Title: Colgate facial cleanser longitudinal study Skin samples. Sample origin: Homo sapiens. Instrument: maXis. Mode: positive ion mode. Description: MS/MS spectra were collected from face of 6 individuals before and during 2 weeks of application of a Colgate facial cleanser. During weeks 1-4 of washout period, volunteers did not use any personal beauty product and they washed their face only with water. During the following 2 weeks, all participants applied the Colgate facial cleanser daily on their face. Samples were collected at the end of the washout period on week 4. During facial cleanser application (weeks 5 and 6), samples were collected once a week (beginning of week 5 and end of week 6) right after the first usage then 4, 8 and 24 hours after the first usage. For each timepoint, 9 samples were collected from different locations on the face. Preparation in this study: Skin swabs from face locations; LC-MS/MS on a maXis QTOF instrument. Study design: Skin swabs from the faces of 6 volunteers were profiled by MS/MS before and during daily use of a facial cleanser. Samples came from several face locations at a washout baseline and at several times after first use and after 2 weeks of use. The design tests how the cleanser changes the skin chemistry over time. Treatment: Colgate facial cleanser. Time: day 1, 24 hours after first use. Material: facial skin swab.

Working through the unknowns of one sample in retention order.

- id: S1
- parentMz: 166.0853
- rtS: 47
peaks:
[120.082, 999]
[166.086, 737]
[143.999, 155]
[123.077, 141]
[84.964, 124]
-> Tentative composition C9H12NO2+. A better scan would help confirm this.

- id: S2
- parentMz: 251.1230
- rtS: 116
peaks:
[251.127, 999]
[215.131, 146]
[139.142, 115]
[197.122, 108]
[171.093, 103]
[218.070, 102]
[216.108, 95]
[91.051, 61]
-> Tentative composition C12H20NaO4+. A better scan would help confirm this.

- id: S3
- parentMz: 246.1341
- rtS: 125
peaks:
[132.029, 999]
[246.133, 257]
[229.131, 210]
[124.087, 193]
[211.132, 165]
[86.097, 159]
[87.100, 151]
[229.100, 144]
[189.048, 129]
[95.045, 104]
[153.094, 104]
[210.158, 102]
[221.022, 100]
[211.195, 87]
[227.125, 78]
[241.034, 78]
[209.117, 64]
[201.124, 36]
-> C11H20NO5+; most likely C11H19NO5 as [M+H]+. No structure assigned. A better scan would help confirm this.
Assigned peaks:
  m/z 86.097 C5H12N+ loss of C6H8O5
  m/z 132.029 C4H6NO4+ loss of C7H14O
  m/z 246.133 precursor

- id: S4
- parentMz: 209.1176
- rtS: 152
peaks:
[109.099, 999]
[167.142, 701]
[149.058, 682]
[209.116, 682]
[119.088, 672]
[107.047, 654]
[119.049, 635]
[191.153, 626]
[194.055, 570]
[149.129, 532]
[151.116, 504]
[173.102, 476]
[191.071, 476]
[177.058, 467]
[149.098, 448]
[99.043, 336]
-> Tentative composition C12H17O3+. May be an in-source fragment. Much of the strong signal is not assigned to this ion.

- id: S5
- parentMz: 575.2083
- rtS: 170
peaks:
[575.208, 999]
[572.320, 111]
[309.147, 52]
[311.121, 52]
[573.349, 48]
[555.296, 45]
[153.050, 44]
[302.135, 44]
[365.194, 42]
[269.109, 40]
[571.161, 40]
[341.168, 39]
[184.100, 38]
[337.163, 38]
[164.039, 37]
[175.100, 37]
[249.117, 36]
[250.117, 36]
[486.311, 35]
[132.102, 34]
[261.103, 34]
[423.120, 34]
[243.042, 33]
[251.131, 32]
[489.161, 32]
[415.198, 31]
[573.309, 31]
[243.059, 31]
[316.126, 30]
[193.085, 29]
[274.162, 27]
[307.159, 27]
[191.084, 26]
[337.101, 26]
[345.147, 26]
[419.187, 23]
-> Tentative composition C27H36NaO12+. A better scan would help confirm this.

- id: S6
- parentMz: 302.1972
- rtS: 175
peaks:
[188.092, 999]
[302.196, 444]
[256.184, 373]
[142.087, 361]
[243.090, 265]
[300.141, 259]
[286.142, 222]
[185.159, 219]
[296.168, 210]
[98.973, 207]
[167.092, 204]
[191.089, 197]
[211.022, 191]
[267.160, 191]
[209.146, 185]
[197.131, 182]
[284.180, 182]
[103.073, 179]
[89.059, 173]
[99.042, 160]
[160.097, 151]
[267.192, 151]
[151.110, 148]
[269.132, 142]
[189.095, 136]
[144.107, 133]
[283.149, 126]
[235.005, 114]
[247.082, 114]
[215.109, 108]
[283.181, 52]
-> Tentative composition C15H28NO5+. A better scan would help confirm this. Much of the strong signal is not assigned to this ion.

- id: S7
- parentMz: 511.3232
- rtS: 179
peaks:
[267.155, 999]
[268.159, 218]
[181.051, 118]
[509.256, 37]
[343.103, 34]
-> C26H48NaO8+; most likely C13H24O4 as [2M+Na]+. No structure assigned. This ion alone may not settle the call.
Assigned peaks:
  m/z 267.155 C13H24NaO4+

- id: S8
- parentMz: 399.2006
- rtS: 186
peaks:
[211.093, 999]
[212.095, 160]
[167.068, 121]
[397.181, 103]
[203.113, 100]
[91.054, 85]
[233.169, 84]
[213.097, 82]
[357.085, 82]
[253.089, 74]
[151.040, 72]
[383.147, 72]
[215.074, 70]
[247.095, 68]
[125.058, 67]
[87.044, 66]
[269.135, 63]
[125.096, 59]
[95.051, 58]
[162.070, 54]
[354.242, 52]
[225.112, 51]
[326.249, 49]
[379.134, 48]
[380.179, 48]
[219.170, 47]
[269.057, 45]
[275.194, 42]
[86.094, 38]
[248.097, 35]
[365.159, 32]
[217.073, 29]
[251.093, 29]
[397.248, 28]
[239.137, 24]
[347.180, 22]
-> Tentatively Azelaic acid, O=C(O)CCCCCCCC(=O)O (C9H16O4, [2M+Na]+). Class: Fatty Acyls. This ion alone may not settle the call.
Assigned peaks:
  m/z 87.044 C4H7O2+
  m/z 91.054 C7H7+
  m/z 125.058 C7H9O2+
  m/z 125.096 C8H13O+
  m/z 167.068 C7H12NaO3+
  m/z 211.093 C9H16NaO4+ loss of C9H16O4
  m/z 215.074 C6H15O8+ loss of C12H17Na
  m/z 219.170 C13H24NaO+ loss of C5H8O7
  m/z 225.112 C12H17O4+ loss of C6H15NaO4
  m/z 253.089 C9H17O8+ loss of C9H15Na
  m/z 269.135 C12H22NaO5+ loss of C6H10O3

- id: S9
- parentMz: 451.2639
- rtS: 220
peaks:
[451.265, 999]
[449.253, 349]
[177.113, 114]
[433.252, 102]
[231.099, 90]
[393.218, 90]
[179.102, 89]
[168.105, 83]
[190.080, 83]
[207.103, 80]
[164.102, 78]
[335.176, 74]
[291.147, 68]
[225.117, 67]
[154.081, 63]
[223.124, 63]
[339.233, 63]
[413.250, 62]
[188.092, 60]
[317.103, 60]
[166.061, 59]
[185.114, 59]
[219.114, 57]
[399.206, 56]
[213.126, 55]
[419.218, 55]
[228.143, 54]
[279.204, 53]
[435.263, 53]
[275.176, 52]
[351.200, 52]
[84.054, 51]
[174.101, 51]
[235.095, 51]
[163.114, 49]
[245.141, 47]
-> Neutral losses: H2O to 433.252. Low-mass fragments fit 84.054 C3H6N3+. No formula scored well. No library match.

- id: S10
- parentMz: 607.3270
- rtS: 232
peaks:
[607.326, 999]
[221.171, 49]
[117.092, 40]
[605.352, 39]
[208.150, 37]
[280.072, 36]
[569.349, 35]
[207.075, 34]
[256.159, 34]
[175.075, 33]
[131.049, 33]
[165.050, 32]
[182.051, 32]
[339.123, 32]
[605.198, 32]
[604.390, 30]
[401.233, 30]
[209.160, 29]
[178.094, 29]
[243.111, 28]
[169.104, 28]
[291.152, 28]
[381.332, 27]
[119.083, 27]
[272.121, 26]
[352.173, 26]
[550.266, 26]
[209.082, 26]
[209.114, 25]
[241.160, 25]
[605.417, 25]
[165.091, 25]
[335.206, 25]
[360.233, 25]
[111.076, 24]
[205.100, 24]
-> Composition C27H52NaO13+; not identified further. This ion alone may not settle the call.

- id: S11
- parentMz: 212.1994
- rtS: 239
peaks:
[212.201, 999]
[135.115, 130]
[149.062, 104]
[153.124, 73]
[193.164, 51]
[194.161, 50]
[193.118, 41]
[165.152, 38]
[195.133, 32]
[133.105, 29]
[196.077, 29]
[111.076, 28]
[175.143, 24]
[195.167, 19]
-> Tentative composition C13H26NO+. A better scan would help confirm this.

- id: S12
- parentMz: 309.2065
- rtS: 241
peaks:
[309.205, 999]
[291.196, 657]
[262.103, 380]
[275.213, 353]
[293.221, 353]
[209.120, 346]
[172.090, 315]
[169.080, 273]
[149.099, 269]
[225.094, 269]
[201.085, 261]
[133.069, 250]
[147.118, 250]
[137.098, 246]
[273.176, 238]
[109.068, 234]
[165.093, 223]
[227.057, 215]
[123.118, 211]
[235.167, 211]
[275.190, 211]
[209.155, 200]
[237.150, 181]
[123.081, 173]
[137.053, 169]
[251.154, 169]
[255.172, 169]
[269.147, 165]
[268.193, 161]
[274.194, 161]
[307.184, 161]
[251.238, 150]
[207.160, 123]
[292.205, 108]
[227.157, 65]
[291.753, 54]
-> Tentative composition C18H29O4+. A better scan would help confirm this. Much of the strong signal is not assigned to this ion.

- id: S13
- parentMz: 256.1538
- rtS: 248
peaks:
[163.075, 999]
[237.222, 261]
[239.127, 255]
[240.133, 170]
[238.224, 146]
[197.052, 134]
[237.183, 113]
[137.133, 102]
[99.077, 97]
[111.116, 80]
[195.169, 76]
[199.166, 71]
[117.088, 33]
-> Tentative composition C13H22NO4+. A better scan would help confirm this.
Assigned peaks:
  m/z 111.116 C8H15+ loss of C5H7NO4
  m/z 137.133 C10H17+ loss of C3H5NO4
  m/z 163.075 C10H11O2+ loss of C3H11NO2
  m/z 239.127 C13H19O4+ loss of NH3

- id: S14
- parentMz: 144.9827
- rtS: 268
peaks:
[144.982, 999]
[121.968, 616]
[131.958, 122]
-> Tentative composition C5H2N2NaS+. A better scan would help confirm this.

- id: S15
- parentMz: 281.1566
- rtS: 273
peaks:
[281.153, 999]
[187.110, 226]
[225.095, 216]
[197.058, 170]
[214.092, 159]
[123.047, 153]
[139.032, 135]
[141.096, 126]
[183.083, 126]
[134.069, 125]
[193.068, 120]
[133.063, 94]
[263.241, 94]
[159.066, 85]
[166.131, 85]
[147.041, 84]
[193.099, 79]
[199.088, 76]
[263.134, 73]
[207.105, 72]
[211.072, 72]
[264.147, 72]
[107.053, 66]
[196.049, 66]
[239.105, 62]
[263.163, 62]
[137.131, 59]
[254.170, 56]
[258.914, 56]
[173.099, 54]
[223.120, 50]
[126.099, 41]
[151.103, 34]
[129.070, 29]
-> Neutral losses: C4H8 to 225.095. No formula scored well. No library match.

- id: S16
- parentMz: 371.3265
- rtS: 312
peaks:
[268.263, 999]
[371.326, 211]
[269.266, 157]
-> Tentative composition C21H43N2O3+.
Assigned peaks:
  m/z 268.263 C17H34NO+ loss of C4H9NO2
  m/z 371.326 precursor
